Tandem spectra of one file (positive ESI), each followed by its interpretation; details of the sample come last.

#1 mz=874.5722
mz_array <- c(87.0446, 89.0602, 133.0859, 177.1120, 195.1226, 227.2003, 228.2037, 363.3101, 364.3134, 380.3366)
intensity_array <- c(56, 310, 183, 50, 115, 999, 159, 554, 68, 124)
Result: Ion formula probably C42H84NO17+. Estimated probability 0.66. Observed at 318 s.
Annotated peaks: 87.0446 C4H7O2+; 89.0602 C4H9O2+; 133.0859 C6H13O3+; 177.1120 C8H17O4+; 195.1226 C8H19O5+; 227.2003 C14H27O2+; 363.3101 C20H43O5+

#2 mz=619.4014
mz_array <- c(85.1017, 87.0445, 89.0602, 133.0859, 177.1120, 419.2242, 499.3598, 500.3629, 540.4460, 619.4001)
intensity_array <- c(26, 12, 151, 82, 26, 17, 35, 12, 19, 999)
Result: Tentatively CCCCCCCCCCCC(=O)OCCOCCOCCOCCOCCOCCOCCOCCOCCO or a related isomer (C30H60O11, [M+Na]+). Likely class: Fatty Acyls. Another ion of the same compound would help confirm this. Estimated probability 0.58. Observed at 324 s.
Annotated peaks: 85.1017 C6H13+; 87.0445 C4H7O2+; 89.0602 C4H9O2+; 133.0859 C6H13O3+; 177.1120 C8H17O4+; 419.2242 C18H36NaO9+; 499.3598 C26H52NaO7+; 619.4001 precursor

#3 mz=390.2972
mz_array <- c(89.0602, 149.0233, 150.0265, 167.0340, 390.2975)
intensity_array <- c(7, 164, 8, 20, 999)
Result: Composition C22H41NNaO3+; not identified further. Another ion of the same compound would help confirm this. Observed at 327 s.

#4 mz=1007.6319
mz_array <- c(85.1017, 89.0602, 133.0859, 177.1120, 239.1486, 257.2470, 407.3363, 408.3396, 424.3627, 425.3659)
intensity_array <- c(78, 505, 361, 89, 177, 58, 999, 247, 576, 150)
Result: Fragments with one fitting formula: 133.0859 C6H13O3+, 89.0602 C4H9O2+, 85.1017 C6H13+. Possible markers: 133.0859 (polyethylene glycol unit), 89.0602 (polyethylene glycol unit). Observed at 322 s.

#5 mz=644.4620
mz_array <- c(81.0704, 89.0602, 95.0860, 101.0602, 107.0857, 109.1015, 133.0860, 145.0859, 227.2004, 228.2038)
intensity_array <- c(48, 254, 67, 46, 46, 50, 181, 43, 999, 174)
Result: Fragments with one fitting formula: 133.0860 C6H13O3+, 109.1015 C8H13+, 95.0860 C7H11+, 89.0602 C4H9O2+. Possible markers: 133.0860 (polyethylene glycol unit), 89.0602 (polyethylene glycol unit). Observed at 316 s.

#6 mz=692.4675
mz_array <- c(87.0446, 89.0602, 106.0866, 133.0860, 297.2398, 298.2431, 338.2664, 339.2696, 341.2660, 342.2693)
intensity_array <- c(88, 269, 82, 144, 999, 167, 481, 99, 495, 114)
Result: Fragments with one fitting formula: 133.0860 C6H13O3+, 106.0866 C4H12NO2+, 89.0602 C4H9O2+, 87.0446 C4H7O2+. Possible markers: 89.0602 (polyethylene glycol unit). Observed at 316 s.

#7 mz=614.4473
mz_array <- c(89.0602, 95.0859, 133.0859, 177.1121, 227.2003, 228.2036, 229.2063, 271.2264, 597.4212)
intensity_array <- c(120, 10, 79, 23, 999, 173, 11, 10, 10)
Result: Tentatively CCCCCCCCCCCC(=O)OCCOCCOCCOCCOCCOCCOCCOCCOCCO or a related isomer (C30H60O11, [M+NH4]+). Likely class: Fatty Acyls. Estimated probability 0.61. Observed at 323 s.
Candidates for C30H60O11 [M+NH4]+, with the chance of each: CCCCCCCCCCCC(=O)OCCOCCOCCOCCOCCOCCOCCOCCOCCO (61%); other (39%)
Annotated peaks: 89.0602 C4H9O2+; 133.0859 C6H13O3+; 227.2003 C14H27O2+

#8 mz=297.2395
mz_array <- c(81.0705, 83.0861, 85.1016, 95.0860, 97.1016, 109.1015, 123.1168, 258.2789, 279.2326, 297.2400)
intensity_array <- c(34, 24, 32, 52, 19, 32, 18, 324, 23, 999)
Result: Composition C16H34NaO3+; not identified further. Another ion of the same compound would help confirm this. Observed at 313 s.

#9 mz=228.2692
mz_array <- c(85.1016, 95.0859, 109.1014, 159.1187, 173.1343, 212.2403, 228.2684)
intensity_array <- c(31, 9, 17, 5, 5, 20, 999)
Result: Composition C15H34N+; not identified further. Observed at 312 s.

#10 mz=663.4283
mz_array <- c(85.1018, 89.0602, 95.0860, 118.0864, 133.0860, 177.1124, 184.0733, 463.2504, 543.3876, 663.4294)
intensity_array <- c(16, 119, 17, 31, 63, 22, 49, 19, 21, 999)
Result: Fragments with one fitting formula: 133.0860 C6H13O3+, 118.0864 C5H12NO2+, 95.0860 C7H11+, 89.0602 C4H9O2+, 85.1018 C6H13+. Possible markers: 133.0860 (polyethylene glycol unit), 89.0602 (polyethylene glycol unit). Observed at 324 s.

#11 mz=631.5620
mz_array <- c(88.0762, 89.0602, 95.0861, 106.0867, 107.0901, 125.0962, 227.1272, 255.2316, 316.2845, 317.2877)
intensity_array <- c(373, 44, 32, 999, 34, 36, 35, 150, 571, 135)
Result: Tentatively N,N-bis(2-hydroxyethyl)tetradecanamide, CCCCCCCCCCCCCC(=O)N(CCO)CCO or a related isomer (C18H37NO3, [2M+H]+). Likely class: Fatty Acyls. Another ion of the same compound would help confirm this. Estimated probability 0.61. Observed at 316 s.
Annotated peaks: 88.0762 C4H10NO+; 106.0867 C4H12NO2+; 255.2316 C16H31O2+; 316.2845 C18H38NO3+

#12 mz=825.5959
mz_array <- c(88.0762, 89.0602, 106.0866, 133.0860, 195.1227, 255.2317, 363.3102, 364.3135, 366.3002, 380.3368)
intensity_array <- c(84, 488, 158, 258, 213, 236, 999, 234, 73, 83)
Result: Fragments with one fitting formula: 133.0860 C6H13O3+, 106.0866 C4H12NO2+, 89.0602 C4H9O2+, 88.0762 C4H10NO+. Possible markers: 133.0860 (polyethylene glycol unit), 89.0602 (polyethylene glycol unit). Observed at 319 s.

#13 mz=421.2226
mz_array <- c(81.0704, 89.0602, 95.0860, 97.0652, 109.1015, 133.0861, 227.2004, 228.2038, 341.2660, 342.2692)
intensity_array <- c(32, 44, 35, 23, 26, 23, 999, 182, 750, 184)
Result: Tentatively 2-[2-(2-dodecoxyethoxy)ethoxy]ethyl hydrogen sulfate, CCCCCCCCCCCCOCCOCCOCCOS(=O)(=O)O or a related isomer (C18H38O7S, [M+Na]+). Likely class: Organic sulfuric acids and derivatives. Estimated probability 0.57. Observed at 324 s.
Candidates for C18H38O7S [M+Na]+, with the chance of each: 2-[2-(2-dodecoxyethoxy)ethoxy]ethyl hydrogen sulfate, CCCCCCCCCCCCOCCOCCOCCOS(=O)(=O)O (57%); other (43%)
Annotated peaks: 89.0602 C4H9O2+; 227.2004 C14H27O2+; 341.2660 C18H38NaO4+ (SO3 lost)

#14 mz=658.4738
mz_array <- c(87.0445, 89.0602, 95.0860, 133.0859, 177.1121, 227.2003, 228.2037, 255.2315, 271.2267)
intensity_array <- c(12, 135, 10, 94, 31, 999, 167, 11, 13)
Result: Likely CCCCCCCCCCCC(=O)OCCOCCOCCOCCOCCOCCOCCOCCOCCOCCO or a close isomer (C32H64O12, [M+NH4]+). Likely class: Fatty Acyls. Estimated probability 0.75. Observed at 323 s.
Candidates for C32H64O12 [M+NH4]+, with the chance of each: CCCCCCCCCCCC(=O)OCCOCCOCCOCCOCCOCCOCCOCCOCCOCCO (75%); other (25%)
Annotated peaks: 89.0602 C4H9O2+; 133.0859 C6H13O3+; 227.2003 C14H27O2+

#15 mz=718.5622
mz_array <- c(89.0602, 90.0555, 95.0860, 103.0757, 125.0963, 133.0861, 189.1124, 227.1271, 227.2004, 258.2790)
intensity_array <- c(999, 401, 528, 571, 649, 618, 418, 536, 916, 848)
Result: Fragments with one fitting formula: 133.0861 C6H13O3+, 125.0963 C8H13O+, 103.0757 C5H11O2+, 95.0860 C7H11+, 90.0555 C3H8NO2+, 89.0602 C4H9O2+. Possible markers: 133.0861 (polyethylene glycol unit), 89.0602 (polyethylene glycol unit). Observed at 312 s.

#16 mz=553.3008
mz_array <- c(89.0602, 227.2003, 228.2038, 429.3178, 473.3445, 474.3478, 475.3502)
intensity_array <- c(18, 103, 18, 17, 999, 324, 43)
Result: Tentatively CCCCCCCCCCCCOCCOCCOCCOCCOCCOCCOS(=O)(=O)O or a related isomer (C24H50O10S, [M+Na]+). Likely class: Organic sulfuric acids and derivatives. Estimated probability 0.68. Observed at 325 s.
Candidates for C24H50O10S [M+Na]+, with the chance of each: CCCCCCCCCCCCOCCOCCOCCOCCOCCOCCOS(=O)(=O)O (68%); other (32%)
Annotated peaks: 227.2003 C14H27O2+; 473.3445 C24H50NaO7+ (SO3 lost)

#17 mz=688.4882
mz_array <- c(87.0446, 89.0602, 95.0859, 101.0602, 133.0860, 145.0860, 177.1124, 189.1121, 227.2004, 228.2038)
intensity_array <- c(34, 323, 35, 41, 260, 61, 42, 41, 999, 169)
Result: Fragments with one fitting formula: 145.0860 C7H13O3+, 133.0860 C6H13O3+, 89.0602 C4H9O2+. Possible markers: 133.0860 (polyethylene glycol unit), 89.0602 (polyethylene glycol unit). Tentative formulas, best first: C37H71NO8P+ (score 0.23, explains 89%). Observed at 314 s.

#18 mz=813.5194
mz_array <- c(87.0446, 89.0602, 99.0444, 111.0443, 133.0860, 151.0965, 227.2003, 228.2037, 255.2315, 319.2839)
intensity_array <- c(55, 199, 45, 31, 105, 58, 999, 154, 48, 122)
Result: Fragments with one fitting formula: 133.0860 C6H13O3+, 89.0602 C4H9O2+, 87.0446 C4H7O2+. Possible markers: 89.0602 (polyethylene glycol unit). Observed at 319 s.

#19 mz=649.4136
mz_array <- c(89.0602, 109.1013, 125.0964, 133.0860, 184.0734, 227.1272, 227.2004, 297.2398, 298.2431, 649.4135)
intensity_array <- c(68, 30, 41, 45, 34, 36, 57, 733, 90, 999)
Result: Ion formula probably C31H62NaO12+. Another ion of the same compound would help confirm this. Estimated probability 0.67. Observed at 315 s.
Annotated peaks: 89.0602 C4H9O2+; 109.1013 C8H13+; 125.0964 C8H13O+; 133.0860 C6H13O3+; 227.1272 C12H19O4+; 227.2004 C14H27O2+; 297.2398 C16H34NaO3+; 649.4135 precursor

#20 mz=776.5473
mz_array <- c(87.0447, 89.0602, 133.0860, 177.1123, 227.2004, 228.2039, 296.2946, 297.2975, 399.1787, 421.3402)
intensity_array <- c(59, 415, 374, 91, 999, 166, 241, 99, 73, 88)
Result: Ion formula probably C38H79O15+. What was isolated is the M+1 isotope of that ion. Estimated probability 0.57. Observed at 315 s.

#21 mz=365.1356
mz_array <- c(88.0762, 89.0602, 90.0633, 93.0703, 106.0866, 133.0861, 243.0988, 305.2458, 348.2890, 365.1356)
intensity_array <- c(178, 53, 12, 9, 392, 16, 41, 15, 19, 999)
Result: Ion formula probably C20H22NaO5+. This scan alone may not settle the call. Observed at 322 s.

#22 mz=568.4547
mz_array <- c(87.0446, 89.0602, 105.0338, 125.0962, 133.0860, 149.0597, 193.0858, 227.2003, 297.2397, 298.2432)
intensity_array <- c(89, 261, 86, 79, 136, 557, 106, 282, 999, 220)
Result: Ion formula probably C33H62NO6+. The call may need more than this one scan. Estimated probability 0.53. Observed at 315 s.
Annotated peaks: 87.0446 C4H7O2+; 105.0338 C7H5O+; 125.0962 C8H13O+; 149.0597 C9H9O2+; 193.0858 C11H13O3+; 227.2003 C14H27O2+

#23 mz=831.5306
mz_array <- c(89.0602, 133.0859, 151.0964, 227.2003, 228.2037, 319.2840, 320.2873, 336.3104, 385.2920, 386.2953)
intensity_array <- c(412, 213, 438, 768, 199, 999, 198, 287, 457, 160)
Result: Fragments with one fitting formula: 133.0859 C6H13O3+, 89.0602 C4H9O2+. Possible markers: 133.0859 (polyethylene glycol unit), 89.0602 (polyethylene glycol unit). Observed at 318 s.

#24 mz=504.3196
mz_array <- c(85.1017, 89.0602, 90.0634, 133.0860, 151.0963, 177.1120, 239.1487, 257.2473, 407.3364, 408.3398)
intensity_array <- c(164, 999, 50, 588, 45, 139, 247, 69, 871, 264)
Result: Likely C12-alkyl-5-ethoxy-sulfate, CCCCCCCCCCCCOCCOCCOCCOCCOCCOS(=O)(=O)O or a close isomer (C22H46O9S, [M+NH4]+). Likely class: Organic sulfuric acids and derivatives. Estimated probability 0.74. Observed at 321 s.
Candidates for C22H46O9S [M+NH4]+, with the chance of each: C12-alkyl-5-ethoxy-sulfate, CCCCCCCCCCCCOCCOCCOCCOCCOCCOS(=O)(=O)O (74%); other (26%)
Annotated peaks: 85.1017 C6H13+; 89.0602 C4H9O2+; 133.0860 C6H13O3+; 151.0963 C6H15O4+; 177.1120 C8H17O4+; 239.1487 C10H23O6+; 257.2473 C16H33O2+; 407.3364 C22H47O6+ (H3NO3S lost)

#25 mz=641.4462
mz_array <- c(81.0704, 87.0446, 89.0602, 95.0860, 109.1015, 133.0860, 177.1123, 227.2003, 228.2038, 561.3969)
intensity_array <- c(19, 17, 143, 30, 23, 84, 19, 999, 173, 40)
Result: Likely CCCCCCCCCCCC(=O)OCCOCCOCCOCCOCCOCCOCCOCCOCCOCCO or a close isomer (C32H64O12, [M+H]+). Estimated probability 0.77. Observed at 322 s.
Candidates for C32H64O12 [M+H]+, with the chance of each: CCCCCCCCCCCC(=O)OCCOCCOCCOCCOCCOCCOCCOCCOCCOCCO (77%); other (23%)
Annotated peaks: 89.0602 C4H9O2+; 133.0860 C6H13O3+; 227.2003 C14H27O2+

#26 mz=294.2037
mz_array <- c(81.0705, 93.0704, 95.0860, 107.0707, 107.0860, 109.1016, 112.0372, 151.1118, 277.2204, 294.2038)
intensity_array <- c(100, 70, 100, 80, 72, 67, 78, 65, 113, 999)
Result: C15H29NNaO3+; most likely C15H29NO3 as [M+Na]+. No structure assigned. Likely class: Carboxylic acids and derivatives. Another ion of the same compound would help confirm this. Estimated probability 0.88. Observed at 314 s.
Annotated peaks: 81.0705 C6H9+; 93.0704 C7H9+; 95.0860 C7H11+; 107.0707 C4H11O3+; 107.0860 C8H11+; 109.1016 C8H13+; 112.0372 C3H7NNaO2+; 151.1118 C10H15O+; 294.2038 precursor

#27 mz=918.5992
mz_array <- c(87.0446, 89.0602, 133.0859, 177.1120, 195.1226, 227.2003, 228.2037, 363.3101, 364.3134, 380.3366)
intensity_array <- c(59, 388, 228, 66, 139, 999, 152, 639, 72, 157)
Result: Ion formula probably C42H89NNaO18+. Another ion of the same compound would help confirm this. Estimated probability 0.73. Observed at 318 s.
Annotated peaks: 87.0446 C4H7O2+; 89.0602 C4H9O2+; 133.0859 C6H13O3+; 177.1120 C8H17O4+; 195.1226 C8H19O5+; 227.2003 C14H27O2+; 363.3101 C20H43O5+

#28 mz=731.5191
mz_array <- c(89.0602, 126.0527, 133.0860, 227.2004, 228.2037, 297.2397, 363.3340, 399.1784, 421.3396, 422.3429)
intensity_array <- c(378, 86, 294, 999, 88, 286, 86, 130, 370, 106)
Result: Fragments with one fitting formula: 133.0860 C6H13O3+, 89.0602 C4H9O2+. Possible markers: 133.0860 (polyethylene glycol unit), 89.0602 (polyethylene glycol unit). Observed at 313 s.

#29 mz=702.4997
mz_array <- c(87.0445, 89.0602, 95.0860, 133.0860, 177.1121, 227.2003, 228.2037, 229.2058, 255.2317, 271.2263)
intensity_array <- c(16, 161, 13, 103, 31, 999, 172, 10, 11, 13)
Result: Likely CCCCCCCCCCCC(=O)OCCOCCOCCOCCOCCOCCOCCOCCOCCOCCOCCO or a close isomer (C34H68O13, [M+NH4]+). Likely class: Fatty Acyls. Estimated probability 0.75. Observed at 322 s.
Candidates for C34H68O13 [M+NH4]+, with the chance of each: CCCCCCCCCCCC(=O)OCCOCCOCCOCCOCCOCCOCCOCCOCCOCCOCCO (75%); other (25%)
Annotated peaks: 89.0602 C4H9O2+; 133.0860 C6H13O3+; 227.2003 C14H27O2+

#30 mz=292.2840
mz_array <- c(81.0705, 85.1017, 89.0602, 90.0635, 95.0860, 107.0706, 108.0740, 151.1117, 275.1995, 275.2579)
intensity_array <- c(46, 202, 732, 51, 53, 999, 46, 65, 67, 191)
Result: Tentatively 2-(2-dodecoxyethoxy)ethanol, CCCCCCCCCCCCOCCOCCO or a related isomer (C16H34O3, [M+NH4]+). Likely class: Organooxygen compounds. Estimated probability 0.51. Observed at 315 s.
Candidates for C16H34O3 [M+NH4]+, with the chance of each: 2-(2-dodecoxyethoxy)ethanol, CCCCCCCCCCCCOCCOCCO (51%); 2-[2-(10-methylundecoxy)ethoxy]ethanol, CC(C)CCCCCCCCCOCCOCCO (4%); 2-[2-(9-methylundecoxy)ethoxy]ethanol, CCC(C)CCCCCCCCOCCOCCO (3%); other (42%)
Annotated peaks: 81.0705 C6H9+; 85.1017 C6H13+; 95.0860 C7H11+; 107.0706 C4H11O3+; 275.2579 C16H35O3+ (NH3 lost)

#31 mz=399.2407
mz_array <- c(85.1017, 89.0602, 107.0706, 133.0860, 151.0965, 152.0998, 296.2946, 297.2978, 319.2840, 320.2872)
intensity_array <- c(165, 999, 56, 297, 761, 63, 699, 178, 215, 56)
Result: Tentatively 2-[2-(2-dodecoxyethoxy)ethoxy]ethyl hydrogen sulfate, CCCCCCCCCCCCOCCOCCOCCOS(=O)(=O)O or a related isomer (C18H38O7S, [M+H]+). Likely class: Organic sulfuric acids and derivatives. Estimated probability 0.63. Observed at 317 s.
Candidates for C18H38O7S [M+H]+, with the chance of each: 2-[2-(2-dodecoxyethoxy)ethoxy]ethyl hydrogen sulfate, CCCCCCCCCCCCOCCOCCOCCOS(=O)(=O)O (63%); other (37%)
Annotated peaks: 85.1017 C6H13+; 89.0602 C4H9O2+; 107.0706 C4H11O3+; 133.0860 C6H13O3+; 151.0965 C6H15O4+; 319.2840 C18H39O4+ (SO3 lost)

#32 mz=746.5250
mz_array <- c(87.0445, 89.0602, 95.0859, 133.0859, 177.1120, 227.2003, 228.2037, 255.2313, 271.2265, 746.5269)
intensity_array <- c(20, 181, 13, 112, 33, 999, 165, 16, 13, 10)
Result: Likely CCCCCCCCCCCC(=O)OCCOCCOCCOCCOCCOCCOCCOCCOCCOCCOCCOCCO or a close isomer (C36H72O14, [M+NH4]+). Likely class: Fatty Acyls. Estimated probability 0.71. Observed at 321 s.
Candidates for C36H72O14 [M+NH4]+, with the chance of each: CCCCCCCCCCCC(=O)OCCOCCOCCOCCOCCOCCOCCOCCOCCOCCOCCOCCO (71%); other (29%)
Annotated peaks: 89.0602 C4H9O2+; 133.0859 C6H13O3+; 227.2003 C14H27O2+; 746.5269 precursor

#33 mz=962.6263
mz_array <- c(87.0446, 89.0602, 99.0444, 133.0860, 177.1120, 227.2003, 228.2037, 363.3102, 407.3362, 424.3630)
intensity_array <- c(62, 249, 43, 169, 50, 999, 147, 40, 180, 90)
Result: Ion formula probably C44H93NNaO19+. Another ion of the same compound would help confirm this. Estimated probability 0.63. Observed at 318 s.
Annotated peaks: 87.0446 C4H7O2+; 89.0602 C4H9O2+; 99.0444 C5H7O2+; 133.0860 C6H13O3+; 177.1120 C8H17O4+; 227.2003 C14H27O2+; 363.3102 C20H43O5+; 407.3362 C22H47O6+

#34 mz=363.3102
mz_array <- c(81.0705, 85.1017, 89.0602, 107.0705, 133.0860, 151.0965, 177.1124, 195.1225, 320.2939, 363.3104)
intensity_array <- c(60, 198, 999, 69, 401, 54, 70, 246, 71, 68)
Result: Tentatively 3,6,9,12-Tetraoxatetracosan-1-ol, CCCCCCCCCCCCOCCOCCOCCOCCO or a related isomer (C20H42O5, [M+H]+). Likely class: Organooxygen compounds. Estimated probability 0.57. Observed at 326 s.
Candidates for C20H42O5 [M+H]+, with the chance of each: 3,6,9,12-Tetraoxatetracosan-1-ol, CCCCCCCCCCCCOCCOCCOCCOCCO (30%); 2-[2-[2-[2-(3-methylundecoxy)ethoxy]ethoxy]ethoxy]ethanol, CCCCCCCCC(C)CCOCCOCCOCCOCCO (3%); other (67%)
Annotated peaks: 81.0705 C6H9+; 85.1017 C6H13+; 107.0705 C4H11O3+; 151.0965 C6H15O4+; 195.1225 C8H19O5+; 363.3104 precursor

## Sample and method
Sample origin: Homo sapiens
Acquired on: Q Exactive
Preparation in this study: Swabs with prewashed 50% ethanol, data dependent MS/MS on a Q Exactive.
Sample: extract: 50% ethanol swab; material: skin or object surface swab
Study: MS Group 4 Person 4.1 through 4.4
